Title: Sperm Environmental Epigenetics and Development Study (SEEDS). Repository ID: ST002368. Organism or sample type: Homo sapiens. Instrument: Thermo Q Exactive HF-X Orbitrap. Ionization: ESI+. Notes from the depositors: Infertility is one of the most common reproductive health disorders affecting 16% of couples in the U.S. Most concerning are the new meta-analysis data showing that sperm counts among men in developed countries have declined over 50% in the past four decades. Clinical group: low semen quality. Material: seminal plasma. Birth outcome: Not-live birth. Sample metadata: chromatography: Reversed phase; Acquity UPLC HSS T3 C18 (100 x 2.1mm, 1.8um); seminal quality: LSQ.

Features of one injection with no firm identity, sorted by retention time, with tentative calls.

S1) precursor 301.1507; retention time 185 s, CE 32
70.065 (33, C4H8N+), 72.081 (30, C4H10N+), 84.045 (97, C4H6NO+), 84.081 (21, C5H10N+), 102.055 (100, C4H8NO2+ (C8H13N3O3 lost)), 110.072 (25, C5H8N3+ (C7H13NO5 lost)), 112.087 (25, C5H10N3+ (C7H11NO5 lost)), 187.108 (68, C8H15N2O3+ (C4H6N2O2 lost)), 283.049 (73), 285.027 (40)
Which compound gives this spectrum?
Ion formula probably C12H21N4O5+. Estimated probability 0.59. The spectrum may be mixed.
Chance of each structure for C12H20N4O5 [M+H]+: Gln-Pro-Gly, NC(=O)CCC(N)C(=O)N1CCCC1C(=O)NCC(=O)O: 10%; none of these: 90%

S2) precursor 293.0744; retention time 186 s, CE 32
84.045 (4, C4H6NO+), 136.076 (16, C8H10NO+ (C3H4NNaO5 lost)), 161.032 (100, C6H6N2NaO2+ (C5H8O4 lost)), 165.055 (5, C9H9O3+ (C2H5N2NaO3 lost)), 182.081 (9, C9H12NO3+ (C2H2NNaO3 lost)), 247.108 (8), 293.073 (100, C11H14N2NaO6+ (precursor))
Best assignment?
Likely formula C11H14N2O6 ([M+Na]+, ion C11H14N2NaO6+). This ion alone may not settle the call. Estimated probability 0.80.

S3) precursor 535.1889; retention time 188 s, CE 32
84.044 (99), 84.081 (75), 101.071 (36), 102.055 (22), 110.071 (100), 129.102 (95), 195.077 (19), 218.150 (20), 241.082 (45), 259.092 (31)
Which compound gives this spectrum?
Fragments with one fitting formula: 129.102 C6H13N2O+, 110.071 C5H8N3+, 102.055 C4H8NO2+, 101.071 C4H9N2O+, 84.081 C5H10N+, 84.044 C4H6NO+.

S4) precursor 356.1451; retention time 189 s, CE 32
84.045 (22, C4H6NO+), 102.055 (26, C4H8NO2+), 110.071 (100, C5H8N3+), 129.066 (21, C5H9N2O2+), 136.076 (55, C8H10NO+), 147.076 (52, C5H11N2O3+), 165.054 (25, C9H9O3+ (C6H13N3O4 lost)), 175.071 (51, C6H11N2O4+ (C9H11NO3 lost)), 182.082 (81, C9H12NO3+ (C6H10N2O4 lost)), 269.115 (21)
What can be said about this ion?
[M+H]+ of C15H21N3O7; a weak lead is Ser-Ser-Tyr, NC(CO)C(=O)NC(CO)C(=O)NC(Cc1ccc(O)cc1)C(=O)O or something close to it. Likely class: Polypeptides. Estimated probability 0.65. The spectrum may be mixed.
Chance of each structure for C15H21N3O7 [M+H]+: Ser-Ser-Tyr, NC(CO)C(=O)NC(CO)C(=O)NC(Cc1ccc(O)cc1)C(=O)O: 65%; none of these: 35%

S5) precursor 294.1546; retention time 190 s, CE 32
84.044 (9, C4H6NO+), 120.081 (100, C8H10N+ (C4H14O7 lost)), 130.050 (42, C5H8NO3+ (C7H16O4 lost)), 147.077 (78), 165.102 (6), 230.139 (7, C11H20NO4+ (CH2O2 + H2O lost)), 258.133 (7, C12H20NO5+ (2 H2O lost)), 276.144 (16, C12H22NO6+ (H2O lost)), 277.118 (10)
Which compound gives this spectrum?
[M+H]+ of C12H23NO7; a weak lead is CC(C)CC(NC(C=O)C(O)C(O)C(O)CO)C(=O)O or something close to it. Estimated probability 0.50.
Chance of each structure for C12H23NO7 [M+H]+: CC(C)CC(NC(C=O)C(O)C(O)C(O)CO)C(=O)O: 13%; none of these: 87%

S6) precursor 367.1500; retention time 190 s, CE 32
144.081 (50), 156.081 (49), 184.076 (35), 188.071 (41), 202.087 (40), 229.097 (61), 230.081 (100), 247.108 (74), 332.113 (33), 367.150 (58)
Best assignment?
Tentative formulas, best first: C17H23N2O7+ (score 0.93, explains 97%). If right, neutral C17H22N2O7, [M+H]+. Under C17H23N2O7+: fragments: 332.113 C17H18NO6+, 247.108 C13H15N2O3+, 230.081 C13H12NO3+, 229.097 C13H13N2O2+, 202.087 C12H12NO2+, 188.071 C11H10NO2+, 184.076 C12H10NO+, 156.081 C11H10N+, 144.081 C10H10N+. Neutral losses: H2O + NH3 to 332.113.

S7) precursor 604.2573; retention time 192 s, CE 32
70.065 (21, C4H8N+), 116.071 (21, C5H10NO2+), 158.093 (19, C6H12N3O2+), 175.119 (59, C6H15N4O2+), 185.092 (43, C8H13N2O3+), 213.087 (22, C9H13N2O4+), 304.162 (52, C11H22N5O5+), 516.241 (71, C20H34N7O9+ (C3H4O3 lost)), 560.268 (100, C22H38N7O10+ (CO2 lost)), 604.259 (15, C23H38N7O12+ (precursor))
What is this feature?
Likely formula C23H37N7O12 ([M+H]+, ion C23H38N7O12+). Likely class: Polypeptides. This scan alone may not settle the call. Estimated probability 0.90.

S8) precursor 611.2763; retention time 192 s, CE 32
268.127 (11, C10H19N3NaO4+), 309.153 (10, C12H22N4NaO4+), 337.149 (7), 355.159 (22), 437.212 (13), 438.197 (9, C17H29N5NaO7+ (C6H11N3O3 lost)), 465.208 (7), 483.217 (33), 566.255 (10, C22H37N7NaO9+ (CH3NO lost)), 611.277 (100, C23H40N8NaO10+ (precursor))
Best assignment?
Ion formula probably C23H40N8NaO10+. Estimated probability 0.59.

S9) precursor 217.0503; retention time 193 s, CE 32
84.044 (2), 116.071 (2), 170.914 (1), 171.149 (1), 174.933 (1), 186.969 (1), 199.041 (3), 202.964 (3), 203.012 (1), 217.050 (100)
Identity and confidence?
Neutral losses: H2O to 199.041. Fragments with one fitting formula: 84.044 C4H6NO+.

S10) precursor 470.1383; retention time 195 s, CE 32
86.097 (4, C5H12N+), 110.072 (7, C5H8N3+), 170.043 (6, C5H9NNaO4+), 192.027 (15, C7H7NNaO4+), 235.069 (13, C9H12N2NaO4+), 253.079 (30, C9H14N2NaO5+), 299.085 (15, C10H16N2NaO7+ (C7H9NO4 lost)), 321.070 (5, C12H14N2NaO7+ (C5H11NO4 lost)), 382.122 (100, C14H21N3NaO8+ (C3H4O3 lost)), 426.147 (16, C16H25N3NaO9+ (CO2 lost))
What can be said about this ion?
Likely formula C17H25N3O11 ([M+Na]+, ion C17H25N3NaO11+). This ion alone may not settle the call. Estimated probability 0.90.

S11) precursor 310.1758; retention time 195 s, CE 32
70.065 (15, C4H8N+), 84.044 (10, C4H6NO+), 119.049 (7, C8H7O+ (C7H17N3O3 lost)), 130.050 (43, C5H8NO3+ (C10H16N2O lost)), 136.076 (100, C8H10NO+ (C7H14N2O3 lost)), 147.045 (6), 147.076 (82, C5H11N2O3+ (C10H13NO lost)), 213.123 (30, C10H17N2O3+ (C5H7NO lost)), 276.087 (9), 293.112 (10)
Annotation?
Composition C15H24N3O4+; not identified further. Likely class: Polypeptides. This scan alone may not settle the call. Estimated probability 0.98. The spectrum may be mixed.

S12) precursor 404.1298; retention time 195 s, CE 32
84.044 (57, C4H6NO+), 102.055 (67, C4H8NO2+), 130.050 (32, C5H8NO3+), 148.061 (62, C5H10NO4+), 185.092 (32, C8H13N2O3+), 211.071 (21, C9H11N2O4+ (C6H11NO6 lost)), 229.081 (100), 241.081 (20, C10H13N2O5+ (C5H9NO5 lost)), 257.073 (41), 259.093 (41, C10H15N2O6+ (C5H7NO4 lost))
Annotation?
Ion formula probably C15H22N3O10+. Estimated probability 0.59.

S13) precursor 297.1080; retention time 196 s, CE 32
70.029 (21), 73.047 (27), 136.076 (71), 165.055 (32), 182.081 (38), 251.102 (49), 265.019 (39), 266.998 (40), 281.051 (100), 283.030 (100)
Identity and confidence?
Reads as siloxane background ion. Estimated probability 0.95. The spectrum may be mixed.

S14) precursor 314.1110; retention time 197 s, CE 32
72.081 (1, C4H10N+), 84.044 (1, C4H6NO+), 84.081 (1, C5H10N+), 86.096 (1, C5H12N+), 110.071 (2, C5H8N3+), 227.092 (2, C12H14NNaO2+•), 282.049 (1), 297.086 (1, C14H14N2NaO4+ (NH3 lost)), 300.064 (5), 314.111 (100, C14H17N3NaO4+ (precursor))
Which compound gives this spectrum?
Ion formula probably C14H17N3NaO4+. This ion alone may not settle the call. Estimated probability 0.78.

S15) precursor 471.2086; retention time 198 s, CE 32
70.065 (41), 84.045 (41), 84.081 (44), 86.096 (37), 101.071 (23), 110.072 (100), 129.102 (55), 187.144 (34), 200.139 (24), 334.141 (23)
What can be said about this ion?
Tentative formulas, best first: C20H31N4O9+ (score 0.41, explains 96%). Fragments with one fitting formula: 129.102 C6H13N2O+, 110.072 C5H8N3+, 101.071 C4H9N2O+, 86.096 C5H12N+, 84.081 C5H10N+, 84.045 C4H6NO+, 70.065 C4H8N+.
